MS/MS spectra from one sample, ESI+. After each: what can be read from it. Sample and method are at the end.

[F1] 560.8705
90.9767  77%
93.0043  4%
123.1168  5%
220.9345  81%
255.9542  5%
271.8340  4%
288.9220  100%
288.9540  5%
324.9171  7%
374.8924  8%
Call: Reads as inorganic or metal-containing ion. Confidence 0.80. tR 0.3 min.

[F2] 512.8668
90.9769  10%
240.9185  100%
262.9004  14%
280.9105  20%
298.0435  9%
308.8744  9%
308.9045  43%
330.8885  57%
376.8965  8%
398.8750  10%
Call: Reads as inorganic or metal-containing ion. Confidence 0.65. tR 0.3 min.

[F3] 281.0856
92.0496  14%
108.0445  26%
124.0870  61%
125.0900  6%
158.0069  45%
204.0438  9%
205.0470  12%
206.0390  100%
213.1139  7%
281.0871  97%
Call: Unknown. tR 2.1 min.

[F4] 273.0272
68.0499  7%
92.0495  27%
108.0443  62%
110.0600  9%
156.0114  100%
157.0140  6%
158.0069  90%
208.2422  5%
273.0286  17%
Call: Unknown. tR 2.3 min.

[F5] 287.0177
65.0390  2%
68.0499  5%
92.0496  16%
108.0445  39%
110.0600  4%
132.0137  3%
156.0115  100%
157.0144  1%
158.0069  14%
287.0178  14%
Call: Unassigned. tR 2.5 min.

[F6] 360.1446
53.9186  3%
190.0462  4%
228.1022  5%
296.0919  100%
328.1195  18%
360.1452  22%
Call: Likely formula C19H21NO6 ([M+H]+, ion C19H22NO6+). Confidence 0.87. tR 2.5 min.
Structure candidates for C19H21NO6 [M+H]+, most likely first: COCCCN1C(=O)C(=Cc2ccc3c(c2)OCO3)C(C(=O)OC)=C1C: 40% | COC(=O)C1=C(C)NC(C)=C(C(=O)OC)C1c1ccc(C(=O)OC)cc1: 28% | other: 32%
Peak assignments: 360.1452 precursor | 328.1195 C18H18NO5+ | 296.0919 C17H14NO4+ | 228.1022 C14H14NO2+

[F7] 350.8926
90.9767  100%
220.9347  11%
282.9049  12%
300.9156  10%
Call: Reads as inorganic or metal-containing ion. Confidence 0.80. tR 3.0 min.

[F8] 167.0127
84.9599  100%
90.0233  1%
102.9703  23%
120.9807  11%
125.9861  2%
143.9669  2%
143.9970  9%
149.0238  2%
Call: Reads as inorganic or metal-containing ion. Confidence 0.80. tR 3.2 min.

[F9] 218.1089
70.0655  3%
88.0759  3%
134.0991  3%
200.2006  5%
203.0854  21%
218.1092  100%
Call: Tentative formulas, best first: C12H13FN3+ (score 0.29, explains 52%). tR 3.8 min.

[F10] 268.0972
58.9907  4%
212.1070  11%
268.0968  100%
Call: Ion formula C16H14NO3+; adduct and structure open. This scan alone may not settle the call. Confidence 0.90. tR 4.2 min.
Structure candidates for C16H15NO4 [M+H-H2O]+, most likely first: Coumarin 343, O=C(O)c1cc2cc3c4c(c2oc1=O)CCCN4CCC3: 30% | other: 70%
Peak assignments: 268.0968 precursor | 212.1070 C14H14NO+

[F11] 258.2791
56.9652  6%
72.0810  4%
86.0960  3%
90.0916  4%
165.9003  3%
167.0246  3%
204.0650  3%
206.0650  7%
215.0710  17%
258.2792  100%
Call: Best ion formula, uncertain: C16H36NO+. tR 4.6 min.

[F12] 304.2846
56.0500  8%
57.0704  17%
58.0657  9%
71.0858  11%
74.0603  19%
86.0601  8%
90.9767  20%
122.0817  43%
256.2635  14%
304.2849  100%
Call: Likely formula C17H37NO3 ([M+H]+, ion C17H38NO3+). Confidence 0.77. tR 4.6 min.
Structure candidates for C17H37NO3 [M+H]+, most likely first: N,N-bis(2-hydroxyethyl)tridecan-1-amine oxide, CCCCCCCCCCCCC[N+]([O-])(CCO)CCO: 51% | CCCCCCCCCCCC(C)[N+]([O-])(CCO)CCO (in silico): 3% | other: 46%
Peak assignments: 304.2849 precursor | 256.2635 C16H34NO+ | 122.0817 C4H12NO3+ | 86.0601 C4H8NO+ | 74.0603 C3H8NO+ | 71.0858 C5H11+ | 58.0657 C3H8N+ | 57.0704 C4H9+ | 56.0500 C3H6N+

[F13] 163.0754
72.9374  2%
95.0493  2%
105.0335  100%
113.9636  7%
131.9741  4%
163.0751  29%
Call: Likely formula C10H10O2 ([M+H]+, ion C10H11O2+). Confidence 0.90. tR 5.2 min.
Structure candidates for C10H10O2 [M+H]+, most likely first: Benzoylacetone, CC(=O)CC(=O)c1ccccc1: 30% | Allyl benzoate, C=CCOC(=O)c1ccccc1: 22% | 1-(7-methoxycyclohepta-1,3,4,6-tetraen-1-yl)ethanone, COC1=CC=C=CC=C1C(C)=O: 12% | other: 36%
Peak assignments: 163.0751 precursor | 105.0335 C7H5O+

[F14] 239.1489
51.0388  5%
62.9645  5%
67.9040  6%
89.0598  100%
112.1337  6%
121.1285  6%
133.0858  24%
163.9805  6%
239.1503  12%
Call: [M+H]+ of C10H22O6, probably pentaethylene glycol, OCCOCCOCCOCCOCCO. Confidence 0.71. tR 5.4 min.
Structure candidates for C10H22O6 [M+H]+, most likely first: pentaethylene glycol, OCCOCCOCCOCCOCCO: 71% | other: 29%
Peak assignments: 239.1503 precursor | 133.0858 C6H13O3+ (piece *CCOCCOCCO) | 89.0598 C4H9O2+ (piece *CCOCCO)

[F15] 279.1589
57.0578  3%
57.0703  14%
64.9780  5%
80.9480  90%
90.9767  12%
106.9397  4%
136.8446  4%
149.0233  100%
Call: Tentatively Dibutyl phthalate, CCCCOC(=O)c1ccccc1C(=O)OCCCC or a related isomer (C16H22O4, [M+H]+). This scan alone may not settle the call. Confidence 0.63. tR 5.6 min.
Structure candidates for C16H22O4 [M+H]+, most likely first: Dibutyl phthalate, CCCCOC(=O)c1ccccc1C(=O)OCCCC: 63% | Diisobutyl phthalate, CC(C)COC(=O)c1ccccc1C(=O)OCC(C)C: 7% | other: 30%
Peak assignments: 149.0233 C8H5O3+ | 57.0703 C4H9+

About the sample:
Mass spectrometer: Q Exactive
Preparation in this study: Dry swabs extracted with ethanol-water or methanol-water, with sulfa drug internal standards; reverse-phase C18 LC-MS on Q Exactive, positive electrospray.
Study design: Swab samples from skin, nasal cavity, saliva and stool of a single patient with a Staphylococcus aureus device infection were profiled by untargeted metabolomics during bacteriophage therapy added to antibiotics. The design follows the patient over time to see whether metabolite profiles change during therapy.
Run details: run type: standard
Study: Bacteriophage
